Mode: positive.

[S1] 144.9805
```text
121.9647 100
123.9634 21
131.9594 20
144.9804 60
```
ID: Likely inorganic or metal-containing ion. Confidence 0.80. RT = 14.1 min

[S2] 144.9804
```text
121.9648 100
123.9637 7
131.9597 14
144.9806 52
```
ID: Likely inorganic or metal-containing ion. Confidence 0.80. RT = 14.1 min

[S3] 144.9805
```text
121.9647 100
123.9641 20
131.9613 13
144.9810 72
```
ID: Likely inorganic or metal-containing ion. This scan alone may not settle the call. Confidence 0.77. RT = 14.1 min

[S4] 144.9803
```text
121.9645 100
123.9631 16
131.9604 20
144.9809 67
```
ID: Likely inorganic or metal-containing ion. This scan alone may not settle the call. Confidence 0.77. RT = 14.2 min

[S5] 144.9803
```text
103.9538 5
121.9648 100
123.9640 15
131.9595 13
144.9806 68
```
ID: Likely inorganic or metal-containing ion. This scan alone may not settle the call. Confidence 0.77. RT = 14.2 min

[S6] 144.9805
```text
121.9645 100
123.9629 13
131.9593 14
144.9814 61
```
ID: Likely inorganic or metal-containing ion. This scan alone may not settle the call. Confidence 0.77. RT = 14.2 min

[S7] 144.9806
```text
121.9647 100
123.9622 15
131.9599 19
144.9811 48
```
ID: Likely inorganic or metal-containing ion. This scan alone may not settle the call. Confidence 0.78. RT = 14.2 min

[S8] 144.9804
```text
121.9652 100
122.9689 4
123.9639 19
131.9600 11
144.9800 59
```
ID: Likely inorganic or metal-containing ion. Confidence 0.80. RT = 14.2 min

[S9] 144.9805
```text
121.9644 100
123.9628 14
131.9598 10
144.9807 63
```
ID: Likely inorganic or metal-containing ion. Confidence 0.80. RT = 14.2 min

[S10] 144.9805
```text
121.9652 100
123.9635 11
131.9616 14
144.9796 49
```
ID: Likely inorganic or metal-containing ion. Confidence 0.80. RT = 14.2 min

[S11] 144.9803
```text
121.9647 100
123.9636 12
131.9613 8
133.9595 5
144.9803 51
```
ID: Likely inorganic or metal-containing ion. This scan alone may not settle the call. Confidence 0.77. RT = 14.2 min

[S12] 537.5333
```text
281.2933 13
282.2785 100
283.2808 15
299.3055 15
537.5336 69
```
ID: [M+H]+ of C34H68N2O2; a weak lead is N-[2-(hexadecanoylamino)ethyl]hexadecanamide, CCCCCCCCCCCCCCCC(=O)NCCNC(=O)CCCCCCCCCCCCCCC or something close to it. Class: Fatty Acyls. This scan alone may not settle the call. Confidence 0.59. RT = 14.3 min.
Possible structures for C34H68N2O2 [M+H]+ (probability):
0.59 N-[2-(hexadecanoylamino)ethyl]hexadecanamide, CCCCCCCCCCCCCCCC(=O)NCCNC(=O)CCCCCCCCCCCCCCC
0.41 none of these
Fragment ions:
281.2933: C18H37N2+
282.2785: C18H36NO+
299.3055: C18H39N2O+
537.5336: precursor

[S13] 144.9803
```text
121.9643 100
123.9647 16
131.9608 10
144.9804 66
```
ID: Likely inorganic or metal-containing ion. Confidence 0.80. RT = 14.3 min

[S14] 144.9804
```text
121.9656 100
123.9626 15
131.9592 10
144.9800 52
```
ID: Likely inorganic or metal-containing ion. This scan alone may not settle the call. Confidence 0.78. RT = 14.3 min

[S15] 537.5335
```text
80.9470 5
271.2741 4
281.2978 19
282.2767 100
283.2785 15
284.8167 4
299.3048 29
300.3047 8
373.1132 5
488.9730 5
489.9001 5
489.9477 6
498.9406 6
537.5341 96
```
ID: [M+H]+ of C34H68N2O2; a weak lead is N-[2-(hexadecanoylamino)ethyl]hexadecanamide, CCCCCCCCCCCCCCCC(=O)NCCNC(=O)CCCCCCCCCCCCCCC or something close to it. Class: Fatty Acyls. This scan alone may not settle the call. Confidence 0.59. RT = 14.3 min.
Possible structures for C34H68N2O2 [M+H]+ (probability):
0.59 N-[2-(hexadecanoylamino)ethyl]hexadecanamide, CCCCCCCCCCCCCCCC(=O)NCCNC(=O)CCCCCCCCCCCCCCC
0.41 none of these
Fragment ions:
271.2741: C16H35N2O+
282.2767: C18H36NO+
299.3048: C18H39N2O+
537.5341: precursor

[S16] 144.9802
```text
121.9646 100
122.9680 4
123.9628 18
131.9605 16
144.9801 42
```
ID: Likely inorganic or metal-containing ion. Confidence 0.80. RT = 14.3 min

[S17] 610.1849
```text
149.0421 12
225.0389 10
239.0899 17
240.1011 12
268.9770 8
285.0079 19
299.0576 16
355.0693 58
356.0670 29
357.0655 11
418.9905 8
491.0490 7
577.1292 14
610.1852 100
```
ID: Likely siloxane background ion. This scan alone may not settle the call. Confidence 0.93. RT = 14.3 min

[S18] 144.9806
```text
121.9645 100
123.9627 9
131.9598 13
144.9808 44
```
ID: Likely inorganic or metal-containing ion. This scan alone may not settle the call. Confidence 0.77. RT = 14.3 min

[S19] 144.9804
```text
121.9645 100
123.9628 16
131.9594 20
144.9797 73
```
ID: Likely inorganic or metal-containing ion. This scan alone may not settle the call. Confidence 0.76. RT = 14.3 min

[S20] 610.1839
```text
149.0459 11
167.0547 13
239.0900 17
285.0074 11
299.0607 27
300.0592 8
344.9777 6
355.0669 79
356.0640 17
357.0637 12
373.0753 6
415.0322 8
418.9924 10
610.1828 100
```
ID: Likely siloxane background ion. Confidence 0.95. RT = 14.3 min

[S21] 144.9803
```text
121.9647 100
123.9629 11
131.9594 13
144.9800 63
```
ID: Likely inorganic or metal-containing ion. This scan alone may not settle the call. Confidence 0.64. RT = 14.3 min

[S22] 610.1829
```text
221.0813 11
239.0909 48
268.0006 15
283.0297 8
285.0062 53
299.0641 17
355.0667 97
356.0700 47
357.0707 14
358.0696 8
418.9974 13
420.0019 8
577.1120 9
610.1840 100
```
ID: Likely siloxane background ion. This scan alone may not settle the call. Confidence 0.93. RT = 14.3 min

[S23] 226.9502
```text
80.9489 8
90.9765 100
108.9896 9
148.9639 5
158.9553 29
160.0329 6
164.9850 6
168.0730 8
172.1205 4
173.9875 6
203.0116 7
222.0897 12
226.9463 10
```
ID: Probably not a sample metabolite as such: salt cluster ion, C3HO4F3Na3+. This scan alone may not settle the call. Confidence 0.95. RT = 14.4 min

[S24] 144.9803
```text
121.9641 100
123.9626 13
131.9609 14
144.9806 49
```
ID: Likely inorganic or metal-containing ion. This scan alone may not settle the call. Confidence 0.76. RT = 14.4 min

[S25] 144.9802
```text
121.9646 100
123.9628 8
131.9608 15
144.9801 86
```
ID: Likely inorganic or metal-containing ion. This scan alone may not settle the call. Confidence 0.51. RT = 14.4 min

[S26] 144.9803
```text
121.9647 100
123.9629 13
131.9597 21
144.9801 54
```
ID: Likely inorganic or metal-containing ion. This scan alone may not settle the call. Confidence 0.73. RT = 14.4 min

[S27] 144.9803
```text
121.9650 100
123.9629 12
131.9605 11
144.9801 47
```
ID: Likely inorganic or metal-containing ion. This scan alone may not settle the call. Confidence 0.71. RT = 14.4 min

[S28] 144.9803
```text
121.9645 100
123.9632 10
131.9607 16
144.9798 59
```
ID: Likely inorganic or metal-containing ion. This scan alone may not settle the call. Confidence 0.71. RT = 14.5 min

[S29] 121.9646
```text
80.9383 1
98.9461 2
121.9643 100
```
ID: Likely inorganic or metal-containing ion. This scan alone may not settle the call. Confidence 0.78. RT = 14.6 min

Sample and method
Organism or sample type: Citrus sinensis
MS platform: maXis 4G
Sample: extract: ethanol (100%); material: leaf
Project: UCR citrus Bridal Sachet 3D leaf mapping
